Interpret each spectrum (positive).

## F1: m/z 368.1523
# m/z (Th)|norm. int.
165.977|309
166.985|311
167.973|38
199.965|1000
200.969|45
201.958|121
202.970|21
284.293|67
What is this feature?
Tentative composition C19H30NS3+. Some main peaks are unassigned, so the spectrum may be mixed. tR 524 s.

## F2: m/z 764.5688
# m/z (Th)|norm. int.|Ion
111.004|197|C3H4NaO3+
113.123|197|
133.108|241|
150.115|239|
155.005|207|
184.053|340|
239.234|241|
240.239|207|
260.107|222|C18H14NO+
277.159|310|C20H21O+
316.149|202|
323.132|239|
328.798|269|
431.297|237|
463.331|197|
479.346|219|
491.325|199|C25H47O9+
509.238|207|
575.477|700|
576.482|1000|C32H66NO7+
577.506|397|
624.469|219|
What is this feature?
Tentative composition C42H79NNaO9+. This ion alone may not settle the call. tR 544 s.

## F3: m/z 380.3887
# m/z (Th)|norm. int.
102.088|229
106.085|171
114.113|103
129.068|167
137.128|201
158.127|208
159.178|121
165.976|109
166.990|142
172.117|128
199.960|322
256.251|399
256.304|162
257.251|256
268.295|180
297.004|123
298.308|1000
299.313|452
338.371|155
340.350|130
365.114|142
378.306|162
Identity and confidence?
Composition C25H50NO+; not identified further. A better scan would help confirm this. Some main peaks are unassigned, so the spectrum may be mixed. tR 546 s.

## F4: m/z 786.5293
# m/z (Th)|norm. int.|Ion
95.084|74|C7H11+
109.104|33|
116.069|260|C5H10NO2+
121.101|57|C9H13+
123.115|64|
135.112|57|
137.131|59|
147.115|38|
163.149|32|
184.073|896|C5H15NO4P+
185.076|94|
189.159|35|
214.052|33|
219.213|30|
237.221|101|C16H29O+
238.224|43|
263.239|98|
264.249|34|
337.283|31|
573.491|1000|
574.502|412|
575.492|81|
Identity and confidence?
Probably PS 36:3, C42H76NO10P, as [M+H]+. tR 548 s.

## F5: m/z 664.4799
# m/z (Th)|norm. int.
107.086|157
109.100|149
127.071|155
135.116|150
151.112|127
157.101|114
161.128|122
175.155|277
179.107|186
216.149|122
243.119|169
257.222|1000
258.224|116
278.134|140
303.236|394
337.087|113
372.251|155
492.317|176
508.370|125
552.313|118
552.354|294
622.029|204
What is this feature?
By mass alone: 157.101 C12H13+, 151.112 C10H15O+, 107.086 C8H11+. No formula scored well. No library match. tR 552 s.

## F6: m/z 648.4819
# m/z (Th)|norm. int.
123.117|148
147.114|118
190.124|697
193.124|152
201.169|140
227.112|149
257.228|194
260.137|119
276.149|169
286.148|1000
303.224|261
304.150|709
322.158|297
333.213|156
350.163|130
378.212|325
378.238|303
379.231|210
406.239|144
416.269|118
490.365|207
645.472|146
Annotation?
By mass alone: 123.117 C9H15+. No formula scored well. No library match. tR 556 s.

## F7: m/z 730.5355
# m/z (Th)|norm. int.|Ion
136.077|108|
165.094|108|
200.089|158|
209.213|113|
221.084|124|
228.095|120|
228.122|106|C11H18NO4+
237.081|182|
253.170|137|
263.243|124|
337.033|106|
419.968|101|
503.497|101|
520.522|140|
555.409|101|
589.532|294|C35H74O4P+
590.520|109|
591.540|108|
617.404|106|
618.426|282|
728.508|210|
730.532|1000|precursor
What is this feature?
Tentative composition C40H77NO8P+. tR 556 s.

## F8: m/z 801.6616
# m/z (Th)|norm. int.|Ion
96.083|72|
172.180|70|
248.195|68|
259.249|86|
276.270|1000|C19H34N+
277.266|237|
282.282|75|
283.118|68|C14H19O6+
294.299|68|
300.296|233|
366.346|135|
372.343|71|
396.352|98|
397.352|182|
546.528|80|C36H68NO2+
558.525|440|
559.514|123|
560.544|96|C37H70NO2+
576.546|251|
738.606|212|
739.608|73|
740.617|86|
What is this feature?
Tentative composition C45H89N2O9+. A better scan would help confirm this. tR 559 s.

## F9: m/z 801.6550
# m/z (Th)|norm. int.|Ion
97.096|96|
137.131|90|C10H17+
166.186|88|
259.246|174|
260.268|118|
276.265|1000|
277.275|151|
294.268|79|
300.301|132|
301.291|123|C22H37+
366.339|182|C23H44NO2+
491.368|93|C25H51N2O7+
558.529|356|
559.528|87|C34H71O5+
560.539|92|C37H70NO2+
576.518|227|C33H70NO6+
577.522|91|
577.578|124|
578.544|91|
598.493|97|
738.587|178|C43H80NO8+
739.567|100|
Identity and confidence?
Tentative composition C45H89N2O9+. tR 560 s.

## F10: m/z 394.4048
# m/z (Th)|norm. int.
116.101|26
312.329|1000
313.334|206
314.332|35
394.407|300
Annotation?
Composition C26H52NO+; not identified further. A better scan would help confirm this. tR 560 s.

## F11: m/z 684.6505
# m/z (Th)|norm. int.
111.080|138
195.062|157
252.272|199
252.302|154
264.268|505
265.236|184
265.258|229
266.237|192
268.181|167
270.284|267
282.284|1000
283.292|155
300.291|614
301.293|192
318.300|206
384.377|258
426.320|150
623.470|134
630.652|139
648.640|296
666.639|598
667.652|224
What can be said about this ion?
Composition C42H86NO5+; not identified further. Some main peaks are unassigned, so the spectrum may be mixed. tR 562 s.

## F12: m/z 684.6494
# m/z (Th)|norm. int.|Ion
122.105|48|
125.051|50|
173.136|47|
179.063|53|
227.258|52|
252.270|72|C17H34N+
254.144|59|
264.268|284|C18H34N+
265.254|185|C18H33O+
266.259|56|
270.278|54|C17H36NO+
271.276|51|
282.278|1000|C18H36NO+
282.347|65|
283.283|168|
300.288|478|C18H38NO2+
301.295|49|
318.294|52|
648.624|97|C42H82NO3+
654.291|68|
666.646|453|
667.660|164|
Annotation?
Ion C42H86NO5+, likely [M+H]+ of C42H85NO5; structure open. A better scan would help confirm this. tR 565 s.

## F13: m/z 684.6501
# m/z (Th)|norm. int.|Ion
109.100|76|C8H13+
252.264|78|
254.266|54|
264.269|383|C18H34N+
265.250|161|
270.280|47|C17H36NO+
282.217|53|
282.277|1000|C18H36NO+
283.277|218|
300.286|344|
301.296|82|
318.299|111|C18H40NO3+
319.299|52|C22H39O+
351.145|53|
384.384|56|C24H50NO2+
618.618|66|C41H80NO2+
648.623|156|C42H82NO3+
649.625|153|
650.644|102|
666.640|497|C42H84NO4+
667.641|225|
684.653|85|precursor
Which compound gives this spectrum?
A weak lead: Cer 42:0;O4, C42H85NO5, [M+H]+. tR 566 s.

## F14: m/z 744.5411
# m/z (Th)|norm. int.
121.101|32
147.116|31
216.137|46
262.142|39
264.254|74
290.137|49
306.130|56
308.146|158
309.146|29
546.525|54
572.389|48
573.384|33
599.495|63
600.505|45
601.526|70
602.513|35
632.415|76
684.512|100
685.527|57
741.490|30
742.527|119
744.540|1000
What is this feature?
By mass alone: 121.101 C9H13+. No formula scored well. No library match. tR 567 s.

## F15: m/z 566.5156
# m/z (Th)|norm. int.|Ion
95.080|68|
105.073|72|
108.129|73|
120.088|60|
132.103|71|
147.121|114|
149.115|80|
179.186|65|
193.043|76|
207.214|77|
211.055|79|
251.047|85|
259.236|131|
264.269|62|C18H34N+
272.257|182|C16H34NO2+
276.268|1000|C19H34N+
277.274|275|
282.266|181|
295.278|82|
310.310|141|C20H40NO+
311.314|101|
548.486|68|
Best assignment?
A weak lead: Cer 35:2;O3, C35H67NO4, [M+H]+. tR 567 s.

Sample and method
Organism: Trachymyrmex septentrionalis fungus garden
Acquired on: maXis
Method: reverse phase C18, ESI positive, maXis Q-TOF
Material: fungus garden
Extract: dichloromethane-methanol 2:1
Latitude and longitude as deposited: 33.08 N, 81.77 W
Title: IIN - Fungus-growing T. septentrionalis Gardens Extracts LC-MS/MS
